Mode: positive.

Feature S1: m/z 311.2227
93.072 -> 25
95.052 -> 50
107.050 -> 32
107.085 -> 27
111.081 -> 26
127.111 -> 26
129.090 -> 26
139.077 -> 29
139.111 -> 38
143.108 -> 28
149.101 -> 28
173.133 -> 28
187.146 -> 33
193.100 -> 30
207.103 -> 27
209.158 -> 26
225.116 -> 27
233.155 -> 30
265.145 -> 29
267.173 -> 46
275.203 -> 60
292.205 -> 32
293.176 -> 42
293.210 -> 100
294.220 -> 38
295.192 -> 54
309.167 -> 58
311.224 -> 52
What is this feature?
Best ion formula, uncertain: C18H31O4+. A better scan would help confirm this. tR 3.5 min.
Peaks:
- 93.072 C7H9+
- 107.050 C7H7O+
- 107.085 C8H11+
- 111.081 C7H11O+
- 139.077 C8H11O2+
- 139.111 C9H15O+
- 143.108 C8H15O2+
- 225.116 C12H17O4+ loss of C6H14
- 233.155 C15H21O2+ loss of C3H10O2
- 275.203 C18H27O2+ loss of 2 H2O
- 295.192 C17H27O4+ loss of CH4
- 311.224 C18H31O4+ precursor

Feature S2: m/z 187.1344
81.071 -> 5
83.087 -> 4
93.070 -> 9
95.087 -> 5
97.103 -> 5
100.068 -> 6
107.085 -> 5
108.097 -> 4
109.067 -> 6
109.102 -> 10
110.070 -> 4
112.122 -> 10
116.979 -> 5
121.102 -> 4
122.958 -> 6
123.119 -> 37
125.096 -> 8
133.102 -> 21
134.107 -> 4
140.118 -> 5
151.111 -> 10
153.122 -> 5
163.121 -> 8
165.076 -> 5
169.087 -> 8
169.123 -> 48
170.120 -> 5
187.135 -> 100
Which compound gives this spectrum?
Ion C10H19O3+, likely [M+H]+ of C10H18O3; structure open. tR 3.5 min.
Structure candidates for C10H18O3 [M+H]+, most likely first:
- 5-hydroxy-4,4-dimethyl-6-propan-2-yloxan-2-one, CC(C)C1OC(=O)CC(C)(C)C1O 13%
- 5-[(2S)-butan-2-yl]-3-[(1S)-1-hydroxyethyl]oxolan-2-one, CCC(C)C1CC(C(C)O)C(=O)O1 5%
- 3-butyl-6-hydroxyoxepan-2-one, CCCCC1CCC(O)COC1=O 5%
- other 77%
Peaks:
- 81.071 C6H9+
- 83.087 C6H11+
- 93.070 C7H9+ loss of C3H10O3
- 95.087 C7H11+ loss of C3H8O3
- 97.103 C7H13+ loss of C3H6O3
- 107.085 C8H11+ loss of C2H8O3
- 109.067 C7H9O+ loss of C3H10O2
- 109.102 C8H13+ loss of C2H6O3
- 121.102 C9H13+ loss of CH6O3
- 123.119 C9H15+ loss of CH2O2 + H2O
- 125.096 C8H13O+ loss of C2H6O2
- 133.102 C10H13+ loss of 3 H2O
- 169.123 C10H17O2+ loss of H2O
- 187.135 C10H19O3+ precursor

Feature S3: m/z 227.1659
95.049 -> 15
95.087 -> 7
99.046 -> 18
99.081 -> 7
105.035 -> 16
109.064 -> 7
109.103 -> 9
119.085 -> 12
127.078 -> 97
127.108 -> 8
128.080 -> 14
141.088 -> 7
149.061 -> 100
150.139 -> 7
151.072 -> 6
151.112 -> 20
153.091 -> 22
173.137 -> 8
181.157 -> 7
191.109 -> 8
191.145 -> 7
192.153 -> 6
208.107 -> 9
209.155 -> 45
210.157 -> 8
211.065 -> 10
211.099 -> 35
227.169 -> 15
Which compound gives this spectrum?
Ion C13H23O3+, likely [M+H]+ of C13H22O3; structure open. tR 3.5 min.
Peaks:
- 95.049 C6H7O+
- 95.087 C7H11+
- 99.046 C5H7O2+
- 99.081 C6H11O+
- 105.035 C7H5O+
- 109.064 C7H9O+
- 109.103 C8H13+
- 119.085 C9H11+
- 127.078 C7H11O2+
- 151.112 C10H15O+ loss of C3H8O2
- 153.091 C9H13O2+ loss of C4H10O
- 191.145 C13H19O+ loss of 2 H2O
- 209.155 C13H21O2+ loss of H2O
- 227.169 C13H23O3+ precursor

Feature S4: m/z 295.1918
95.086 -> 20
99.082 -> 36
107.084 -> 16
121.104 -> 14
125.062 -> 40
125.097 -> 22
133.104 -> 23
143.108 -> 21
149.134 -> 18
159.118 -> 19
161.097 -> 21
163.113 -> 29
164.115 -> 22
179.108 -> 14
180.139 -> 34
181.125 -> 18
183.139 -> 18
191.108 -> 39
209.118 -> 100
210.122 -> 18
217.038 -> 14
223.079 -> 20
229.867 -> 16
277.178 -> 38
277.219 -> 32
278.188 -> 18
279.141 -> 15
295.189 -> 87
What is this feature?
Precursor loses C6H10O4 to 149.134. Tentative formulas, best first: C17H27O4+ (70% of fragment height). The first would be C17H26O4 as [M+H]+. Assuming C17H27O4+: assigned ions: 209.118 C12H17O3+, 191.108 C12H15O2+, 183.139 C11H19O2+, 181.125 C11H17O2+, 179.108 C11H15O2+, 163.113 C11H15O+, 161.097 C11H13O+, 159.118 C12H15+, 149.134 C11H17+, 143.108 C8H15O2+, 133.104 C10H13+, 125.097 C8H13O+, 125.062 C7H9O2+, 99.082 C6H11O+, 95.086 C7H11+. tR 3.8 min.

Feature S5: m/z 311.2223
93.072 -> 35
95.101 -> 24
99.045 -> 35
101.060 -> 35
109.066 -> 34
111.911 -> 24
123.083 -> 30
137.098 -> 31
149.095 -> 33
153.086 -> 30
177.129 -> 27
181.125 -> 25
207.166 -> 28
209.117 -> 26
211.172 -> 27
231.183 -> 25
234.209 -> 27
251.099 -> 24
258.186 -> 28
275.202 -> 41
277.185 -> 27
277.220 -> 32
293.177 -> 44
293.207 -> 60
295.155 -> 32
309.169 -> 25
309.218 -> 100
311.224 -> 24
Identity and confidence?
Best ion formula, uncertain: C18H31O4+. A better scan would help confirm this. Some main peaks are unassigned, so the spectrum may be mixed. tR 3.9 min.

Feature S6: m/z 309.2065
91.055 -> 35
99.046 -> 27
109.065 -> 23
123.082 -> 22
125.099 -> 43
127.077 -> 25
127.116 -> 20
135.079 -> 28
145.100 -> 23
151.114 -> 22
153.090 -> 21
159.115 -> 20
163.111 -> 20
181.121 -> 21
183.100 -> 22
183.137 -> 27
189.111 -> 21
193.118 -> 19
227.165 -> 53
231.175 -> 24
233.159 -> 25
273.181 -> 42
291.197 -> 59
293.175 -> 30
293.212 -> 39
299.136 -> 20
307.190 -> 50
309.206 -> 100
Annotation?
Best ion formula, uncertain: C18H29O4+. tR 4.0 min.

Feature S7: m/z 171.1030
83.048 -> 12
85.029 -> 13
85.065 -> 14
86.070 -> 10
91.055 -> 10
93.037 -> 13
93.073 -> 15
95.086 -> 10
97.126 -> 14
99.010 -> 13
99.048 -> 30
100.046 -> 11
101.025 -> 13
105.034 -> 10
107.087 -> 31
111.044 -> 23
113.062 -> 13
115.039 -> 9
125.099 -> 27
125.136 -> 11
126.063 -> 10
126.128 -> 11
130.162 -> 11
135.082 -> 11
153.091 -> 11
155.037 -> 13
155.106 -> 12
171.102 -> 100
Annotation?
Best ion formula, uncertain: C9H15O3+. tR 4.1 min.

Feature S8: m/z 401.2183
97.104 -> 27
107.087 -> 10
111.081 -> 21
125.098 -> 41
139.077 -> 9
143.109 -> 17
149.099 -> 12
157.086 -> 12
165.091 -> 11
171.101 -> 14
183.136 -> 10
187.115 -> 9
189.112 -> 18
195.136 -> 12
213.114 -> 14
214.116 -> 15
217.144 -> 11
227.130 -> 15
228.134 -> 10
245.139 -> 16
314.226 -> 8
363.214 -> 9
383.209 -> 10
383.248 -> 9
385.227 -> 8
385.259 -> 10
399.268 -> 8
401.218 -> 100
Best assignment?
Best ion formula, uncertain: C20H33O8+. This ion alone may not settle the call. tR 4.1 min.
Peaks:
- 97.104 C7H13+
- 107.087 C8H11+
- 111.081 C7H11O+
- 125.098 C8H13O+
- 139.077 C8H11O2+
- 143.109 C8H15O2+
- 149.099 C10H13O+
- 157.086 C8H13O3+
- 165.091 C10H13O2+
- 187.115 C13H15O+
- 189.112 C9H17O4+
- 213.114 C11H17O4+
- 217.144 C11H21O4+
- 227.130 C12H19O4+
- 245.139 C12H21O5+
- 383.209 C20H31O7+ loss of H2O
- 401.218 C20H33O8+ precursor

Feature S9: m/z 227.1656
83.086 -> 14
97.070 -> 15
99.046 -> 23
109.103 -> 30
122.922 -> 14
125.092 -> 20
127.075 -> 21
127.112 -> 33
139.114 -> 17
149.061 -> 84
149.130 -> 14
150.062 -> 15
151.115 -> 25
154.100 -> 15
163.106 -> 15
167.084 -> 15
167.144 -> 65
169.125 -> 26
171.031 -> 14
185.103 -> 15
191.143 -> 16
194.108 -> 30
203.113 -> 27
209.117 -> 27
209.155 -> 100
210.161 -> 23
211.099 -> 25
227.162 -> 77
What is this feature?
Precursor loses H2O to 209.155, 2 H2O to 191.143, C2H4O2 to 167.144. Small ions: 109.103 C8H13+, 83.086 C6H11+. tR 4.2 min.

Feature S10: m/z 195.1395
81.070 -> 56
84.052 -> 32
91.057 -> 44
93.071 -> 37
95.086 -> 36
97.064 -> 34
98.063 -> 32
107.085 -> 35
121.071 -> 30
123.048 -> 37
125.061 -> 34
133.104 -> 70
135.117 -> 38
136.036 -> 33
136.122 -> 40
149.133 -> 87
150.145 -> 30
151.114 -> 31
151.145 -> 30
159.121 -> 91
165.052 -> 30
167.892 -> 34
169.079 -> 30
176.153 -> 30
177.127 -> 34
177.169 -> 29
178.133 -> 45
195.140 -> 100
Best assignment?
Ion formula C12H19O2+; adduct and structure open. tR 4.2 min.

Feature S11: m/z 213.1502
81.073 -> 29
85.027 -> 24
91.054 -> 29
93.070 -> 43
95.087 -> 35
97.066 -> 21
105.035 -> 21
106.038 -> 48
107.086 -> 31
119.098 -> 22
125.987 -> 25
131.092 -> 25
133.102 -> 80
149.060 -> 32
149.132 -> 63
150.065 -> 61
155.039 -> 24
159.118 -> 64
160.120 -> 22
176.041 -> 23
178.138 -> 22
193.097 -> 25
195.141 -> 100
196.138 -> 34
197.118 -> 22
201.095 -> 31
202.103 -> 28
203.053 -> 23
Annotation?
Ion formula C12H21O3+; adduct and structure open. tR 4.2 min.

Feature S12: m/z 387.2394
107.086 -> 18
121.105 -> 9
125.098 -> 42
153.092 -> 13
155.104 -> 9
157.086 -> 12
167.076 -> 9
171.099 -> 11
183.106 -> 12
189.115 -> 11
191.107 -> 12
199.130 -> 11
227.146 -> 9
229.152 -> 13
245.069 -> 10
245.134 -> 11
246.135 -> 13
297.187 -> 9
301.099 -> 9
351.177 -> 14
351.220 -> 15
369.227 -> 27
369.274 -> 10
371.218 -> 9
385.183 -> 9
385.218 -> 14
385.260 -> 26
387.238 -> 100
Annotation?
Best ion formula, uncertain: C20H35O7+. This ion alone may not settle the call. tR 4.2 min.

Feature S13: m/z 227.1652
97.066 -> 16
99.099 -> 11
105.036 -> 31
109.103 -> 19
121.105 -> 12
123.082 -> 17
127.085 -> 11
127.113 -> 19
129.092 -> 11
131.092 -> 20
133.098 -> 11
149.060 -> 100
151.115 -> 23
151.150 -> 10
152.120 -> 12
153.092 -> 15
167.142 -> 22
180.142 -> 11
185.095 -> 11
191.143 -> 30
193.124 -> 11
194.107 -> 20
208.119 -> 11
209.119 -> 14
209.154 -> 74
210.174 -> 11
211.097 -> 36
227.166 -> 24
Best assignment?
Best ion formula, uncertain: C13H23O3+. tR 4.2 min.

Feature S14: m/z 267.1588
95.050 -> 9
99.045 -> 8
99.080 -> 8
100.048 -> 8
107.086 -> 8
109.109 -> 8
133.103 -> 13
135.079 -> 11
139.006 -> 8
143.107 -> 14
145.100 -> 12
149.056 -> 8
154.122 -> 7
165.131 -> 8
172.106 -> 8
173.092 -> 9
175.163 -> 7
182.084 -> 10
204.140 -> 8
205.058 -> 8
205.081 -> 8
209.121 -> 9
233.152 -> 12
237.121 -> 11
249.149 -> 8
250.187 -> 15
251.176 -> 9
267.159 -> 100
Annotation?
Best ion formula, uncertain: C15H23O4+. The call may need more than this one scan. tR 4.2 min.

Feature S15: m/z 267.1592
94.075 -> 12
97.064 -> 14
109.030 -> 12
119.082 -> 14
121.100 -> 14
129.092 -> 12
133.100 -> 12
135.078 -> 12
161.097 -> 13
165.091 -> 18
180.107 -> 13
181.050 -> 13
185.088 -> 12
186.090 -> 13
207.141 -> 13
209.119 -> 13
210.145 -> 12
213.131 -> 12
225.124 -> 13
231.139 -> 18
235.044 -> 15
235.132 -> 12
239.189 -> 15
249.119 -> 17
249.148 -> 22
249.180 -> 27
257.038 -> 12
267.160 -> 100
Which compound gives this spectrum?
Best ion formula, uncertain: C15H23O4+. A better scan would help confirm this. tR 4.2 min.

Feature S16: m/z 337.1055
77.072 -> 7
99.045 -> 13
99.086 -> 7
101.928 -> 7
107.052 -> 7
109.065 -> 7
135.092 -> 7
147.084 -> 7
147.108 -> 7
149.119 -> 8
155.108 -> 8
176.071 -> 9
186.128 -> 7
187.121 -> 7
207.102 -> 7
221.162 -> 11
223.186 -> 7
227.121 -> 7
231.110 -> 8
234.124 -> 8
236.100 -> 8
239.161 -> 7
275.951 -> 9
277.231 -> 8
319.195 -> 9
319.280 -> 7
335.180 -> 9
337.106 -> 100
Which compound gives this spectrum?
Ion formula C18H18NaO5+; adduct and structure open. This ion alone may not settle the call. tR 4.3 min.

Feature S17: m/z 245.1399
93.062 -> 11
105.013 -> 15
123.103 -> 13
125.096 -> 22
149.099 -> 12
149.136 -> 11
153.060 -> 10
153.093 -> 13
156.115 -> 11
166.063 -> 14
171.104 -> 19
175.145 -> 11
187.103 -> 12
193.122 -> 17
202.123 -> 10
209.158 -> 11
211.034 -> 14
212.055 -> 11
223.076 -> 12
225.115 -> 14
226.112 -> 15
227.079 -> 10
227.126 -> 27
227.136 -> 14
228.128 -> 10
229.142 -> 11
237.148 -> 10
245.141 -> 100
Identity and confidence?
Best ion formula, uncertain: C12H21O5+. Possibly formed in the source. tR 4.3 min.

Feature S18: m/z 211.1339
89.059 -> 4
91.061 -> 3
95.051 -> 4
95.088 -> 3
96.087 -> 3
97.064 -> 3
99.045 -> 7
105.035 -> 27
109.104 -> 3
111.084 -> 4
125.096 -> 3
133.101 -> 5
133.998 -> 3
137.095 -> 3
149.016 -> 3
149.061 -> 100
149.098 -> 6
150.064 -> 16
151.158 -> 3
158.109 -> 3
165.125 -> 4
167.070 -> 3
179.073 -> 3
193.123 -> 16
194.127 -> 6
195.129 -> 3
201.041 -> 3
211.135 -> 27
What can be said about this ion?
Ion C12H19O3+, likely [M+H]+ of C12H18O3; structure open. tR 4.4 min.
Peaks:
- 95.051 C6H7O+
- 99.045 C5H7O2+
- 105.035 C7H5O+
- 133.101 C10H13+ loss of C2H6O3
- 149.061 C9H9O2+ loss of C3H10O
- 149.098 C10H13O+ loss of C2H6O2
- 193.123 C12H17O2+ loss of H2O
- 211.135 C12H19O3+ precursor

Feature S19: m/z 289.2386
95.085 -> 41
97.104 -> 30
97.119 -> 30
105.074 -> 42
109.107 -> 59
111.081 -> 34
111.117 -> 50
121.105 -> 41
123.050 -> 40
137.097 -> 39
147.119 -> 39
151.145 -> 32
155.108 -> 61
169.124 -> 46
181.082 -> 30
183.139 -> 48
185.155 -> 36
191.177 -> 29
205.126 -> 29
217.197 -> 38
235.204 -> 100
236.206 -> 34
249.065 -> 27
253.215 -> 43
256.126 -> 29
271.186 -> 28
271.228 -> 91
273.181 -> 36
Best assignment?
Best ion formula, uncertain: C16H33O4+. tR 4.4 min.

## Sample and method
Source: Homo sapiens
MS platform: maXis
Preparation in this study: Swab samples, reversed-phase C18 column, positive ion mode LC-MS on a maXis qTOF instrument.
Method: C18 column, positive mode, maXis
Material: skin swab, navel
Title: Surferbiome Morocco
